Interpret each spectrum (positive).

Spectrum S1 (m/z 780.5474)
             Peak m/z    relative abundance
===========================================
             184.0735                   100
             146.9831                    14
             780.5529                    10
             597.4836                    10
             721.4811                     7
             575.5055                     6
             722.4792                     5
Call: Tentative composition C42H80NNaO8P+. tR 7.3 min.

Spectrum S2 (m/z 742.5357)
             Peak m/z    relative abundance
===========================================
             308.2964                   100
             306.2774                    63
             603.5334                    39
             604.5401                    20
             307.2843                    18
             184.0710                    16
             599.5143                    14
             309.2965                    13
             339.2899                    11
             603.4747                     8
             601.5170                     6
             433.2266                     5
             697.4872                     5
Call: Tentative composition C41H77NO8P+. tR 8.2 min.

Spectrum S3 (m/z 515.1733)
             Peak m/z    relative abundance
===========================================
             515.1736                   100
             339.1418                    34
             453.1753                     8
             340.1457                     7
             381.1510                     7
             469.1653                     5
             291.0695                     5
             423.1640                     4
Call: Mass differences fit CH2O2 to 469.1653, C6H8O6 to 339.1418. Main product ions: 469.1653 C20H30NaO11+, 453.1753 C20H30NaO10+, 381.1510 C17H26NaO8+. Tentative composition C21H32NaO13+. tR 3.7 min.

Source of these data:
Source given for the study: food metagenome
MS platform: maXis
Method: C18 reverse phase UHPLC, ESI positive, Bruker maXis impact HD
Material: Lentils_dry_cooked_NS_as_to_fat_added_in_cooking
Setting: solid material, frozen
Food category: food_source_plant
Extract: ethanol-water (19:1)
Study: GFOP - Food - Beverage - Data set 1
Keywords: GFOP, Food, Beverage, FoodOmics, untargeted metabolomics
